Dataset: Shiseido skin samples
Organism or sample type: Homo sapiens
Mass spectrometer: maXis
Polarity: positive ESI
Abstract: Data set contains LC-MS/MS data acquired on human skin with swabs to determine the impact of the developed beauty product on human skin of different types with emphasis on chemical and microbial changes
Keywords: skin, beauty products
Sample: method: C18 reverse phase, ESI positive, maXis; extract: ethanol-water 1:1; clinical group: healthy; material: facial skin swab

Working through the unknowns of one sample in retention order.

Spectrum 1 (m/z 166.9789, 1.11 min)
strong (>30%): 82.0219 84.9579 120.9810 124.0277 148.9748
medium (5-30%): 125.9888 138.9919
Likely inorganic or metal-containing ion. A better scan would help confirm this.

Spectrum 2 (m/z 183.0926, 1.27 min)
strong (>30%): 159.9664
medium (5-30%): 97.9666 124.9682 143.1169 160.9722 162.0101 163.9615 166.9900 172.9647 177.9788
Likely inorganic or metal-containing ion. A better scan would help confirm this.

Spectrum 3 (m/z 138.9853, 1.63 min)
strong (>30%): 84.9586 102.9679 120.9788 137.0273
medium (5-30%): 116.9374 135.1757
Likely inorganic or metal-containing ion. A better scan would help confirm this.

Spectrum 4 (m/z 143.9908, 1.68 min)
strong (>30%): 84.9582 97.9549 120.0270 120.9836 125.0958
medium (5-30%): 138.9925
Likely inorganic or metal-containing ion. A better scan would help confirm this.

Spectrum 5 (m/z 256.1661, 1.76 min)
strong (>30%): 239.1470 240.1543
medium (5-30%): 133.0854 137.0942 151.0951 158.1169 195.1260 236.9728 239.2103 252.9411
Tentative composition C12H22N3O3+. This ion alone may not settle the call. Much of the strong signal is not assigned to this ion.

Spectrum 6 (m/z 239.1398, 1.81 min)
strong (>30%): 89.0600 133.0851 177.1138
medium (5-30%): 89.0855 151.0900 178.1172 195.1235 212.9237 219.9315 222.1354
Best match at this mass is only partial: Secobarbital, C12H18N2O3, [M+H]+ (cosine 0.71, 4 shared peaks). Candidate ion formulas, none certain: C12H19N2O3+ (score 0.52, explains 62%); C10H24O4P+ (score 0.08, explains 50%). Top candidate: [M+H]+ of C12H18N2O3. Low-mass fragments fit 89.0600 C4H9O2+.

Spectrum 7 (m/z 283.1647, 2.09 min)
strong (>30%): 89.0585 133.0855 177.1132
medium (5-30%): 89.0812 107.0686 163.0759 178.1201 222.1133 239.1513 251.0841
Candidate ion formulas, none certain: C14H23N2O4+ (score 0.34, explains 62%). Low-mass fragments fit 107.0686 C4H11O3+, 89.0585 C4H9O2+.

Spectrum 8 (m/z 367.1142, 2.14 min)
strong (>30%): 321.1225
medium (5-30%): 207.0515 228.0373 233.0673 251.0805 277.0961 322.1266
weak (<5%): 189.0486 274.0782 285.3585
Candidate ion formulas, none certain: C16H19N2O8+ (score 0.44, explains 72%).

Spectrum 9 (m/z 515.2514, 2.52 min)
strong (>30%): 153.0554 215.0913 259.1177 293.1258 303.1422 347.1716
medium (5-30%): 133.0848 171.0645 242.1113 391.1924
Candidate ion formulas, none certain: C25H39O11+ (score 0.28, explains 93%).

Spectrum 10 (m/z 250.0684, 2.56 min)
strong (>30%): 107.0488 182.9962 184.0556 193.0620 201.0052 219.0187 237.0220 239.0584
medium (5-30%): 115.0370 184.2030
No annotation.

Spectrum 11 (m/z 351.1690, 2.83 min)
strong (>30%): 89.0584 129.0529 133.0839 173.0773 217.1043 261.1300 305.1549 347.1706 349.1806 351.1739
Low-mass fragments fit 89.0584 C4H9O2+.

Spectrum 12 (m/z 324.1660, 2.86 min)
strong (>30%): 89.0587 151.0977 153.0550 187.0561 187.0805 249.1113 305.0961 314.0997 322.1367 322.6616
Low-mass fragments fit 89.0587 C4H9O2+.

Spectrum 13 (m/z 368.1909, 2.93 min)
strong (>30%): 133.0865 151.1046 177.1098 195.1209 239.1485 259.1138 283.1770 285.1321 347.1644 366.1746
Precursor loses C5H7NO3 to 239.1485.

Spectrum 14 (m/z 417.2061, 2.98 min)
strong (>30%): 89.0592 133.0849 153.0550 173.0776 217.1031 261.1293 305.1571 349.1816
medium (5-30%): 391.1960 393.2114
Low-mass fragments fit 89.0592 C4H9O2+.

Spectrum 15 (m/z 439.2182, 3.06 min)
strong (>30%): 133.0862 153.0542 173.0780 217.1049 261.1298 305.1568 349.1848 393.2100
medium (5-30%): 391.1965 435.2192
Precursor loses CH2O2 to 393.2100.

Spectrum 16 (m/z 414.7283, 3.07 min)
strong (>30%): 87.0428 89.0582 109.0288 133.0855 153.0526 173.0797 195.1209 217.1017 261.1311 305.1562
Low-mass fragments fit 89.0582 C4H9O2+, 87.0428 C4H7O2+.

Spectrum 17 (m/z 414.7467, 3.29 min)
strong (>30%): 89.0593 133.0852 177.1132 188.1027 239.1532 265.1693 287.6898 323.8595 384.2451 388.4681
Low-mass fragments fit 89.0593 C4H9O2+.

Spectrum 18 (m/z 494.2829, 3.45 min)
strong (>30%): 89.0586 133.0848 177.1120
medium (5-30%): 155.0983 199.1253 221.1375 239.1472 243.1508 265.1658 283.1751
Low-mass fragments fit 89.0586 C4H9O2+.

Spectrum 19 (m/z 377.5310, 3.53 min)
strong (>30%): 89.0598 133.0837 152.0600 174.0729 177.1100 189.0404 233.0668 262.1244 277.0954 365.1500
Low-mass fragments fit 89.0598 C4H9O2+.

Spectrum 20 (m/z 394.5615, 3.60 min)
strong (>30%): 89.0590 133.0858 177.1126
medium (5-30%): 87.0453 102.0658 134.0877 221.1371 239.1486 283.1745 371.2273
Low-mass fragments fit 89.0590 C4H9O2+, 87.0453 C4H7O2+.

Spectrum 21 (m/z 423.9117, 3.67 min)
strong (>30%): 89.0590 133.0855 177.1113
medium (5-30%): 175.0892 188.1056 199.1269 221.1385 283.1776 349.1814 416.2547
Low-mass fragments fit 89.0590 C4H9O2+.

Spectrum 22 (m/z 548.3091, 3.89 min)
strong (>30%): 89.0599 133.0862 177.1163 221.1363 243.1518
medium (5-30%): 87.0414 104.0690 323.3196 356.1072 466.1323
Low-mass fragments fit 104.0690 C4H10NO2+, 89.0599 C4H9O2+.

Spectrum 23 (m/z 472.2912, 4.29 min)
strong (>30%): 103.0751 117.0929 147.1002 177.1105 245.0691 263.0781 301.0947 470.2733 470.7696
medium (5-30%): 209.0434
Candidate ion formulas, none certain: C24H42NO8+ (score 0.21, explains 69%). Low-mass fragments fit 117.0929 C6H13O2+.

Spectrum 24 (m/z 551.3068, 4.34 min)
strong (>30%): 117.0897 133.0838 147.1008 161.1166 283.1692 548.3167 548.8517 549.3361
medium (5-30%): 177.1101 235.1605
No annotation.

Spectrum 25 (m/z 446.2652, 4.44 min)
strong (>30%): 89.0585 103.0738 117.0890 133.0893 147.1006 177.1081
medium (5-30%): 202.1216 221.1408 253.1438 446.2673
Low-mass fragments fit 89.0585 C4H9O2+.

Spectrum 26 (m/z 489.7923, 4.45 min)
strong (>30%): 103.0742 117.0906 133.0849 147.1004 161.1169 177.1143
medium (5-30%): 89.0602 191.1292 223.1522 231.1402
Low-mass fragments fit 89.0602 C4H9O2+.

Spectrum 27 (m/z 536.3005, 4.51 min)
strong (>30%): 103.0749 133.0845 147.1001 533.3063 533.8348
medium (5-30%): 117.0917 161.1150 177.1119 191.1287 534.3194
No confident match or formula.

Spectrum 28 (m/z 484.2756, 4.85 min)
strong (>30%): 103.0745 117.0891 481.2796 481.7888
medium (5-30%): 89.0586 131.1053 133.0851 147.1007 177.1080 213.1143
Low-mass fragments fit 89.0586 C4H9O2+.

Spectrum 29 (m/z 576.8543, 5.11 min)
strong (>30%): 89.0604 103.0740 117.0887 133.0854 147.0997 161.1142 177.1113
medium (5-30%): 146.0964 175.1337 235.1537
Low-mass fragments fit 89.0604 C4H9O2+.

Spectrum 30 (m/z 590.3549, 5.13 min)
strong (>30%): 89.0592 [C4H9O2+] 117.0895 [C6H13O2+] 133.0855 [C6H13O3+] 161.1151 177.1091 191.1249
medium (5-30%): 103.0741 [C5H11O2+] 131.1069 [C7H15O2+] 178.1148 205.1424 [C10H21O4+]
Tentative composition C29H52NO11+. This spectrum alone may not be enough to confirm it.

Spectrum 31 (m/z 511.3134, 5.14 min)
strong (>30%): 89.0583 [C4H9O2+] 103.0747 [C5H11O2+] 133.0849 [C6H13O3+] 147.1000 [C7H15O3+] 161.1257 175.1359 177.1133 [C8H17O4+] 507.5003
medium (5-30%): 221.1355 506.1819
Tentative composition C24H47O11+.

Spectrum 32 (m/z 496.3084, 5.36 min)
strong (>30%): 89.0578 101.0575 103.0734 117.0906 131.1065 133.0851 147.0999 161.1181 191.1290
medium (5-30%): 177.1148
Unknown.

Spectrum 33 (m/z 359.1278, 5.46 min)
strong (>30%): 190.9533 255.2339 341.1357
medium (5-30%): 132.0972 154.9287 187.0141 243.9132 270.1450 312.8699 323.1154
Unknown.

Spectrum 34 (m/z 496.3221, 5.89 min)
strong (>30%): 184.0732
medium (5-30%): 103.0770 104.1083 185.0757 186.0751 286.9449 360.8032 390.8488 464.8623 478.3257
Low-mass fragments fit 104.1083 C5H14NO+, 103.0770 C5H11O2+.
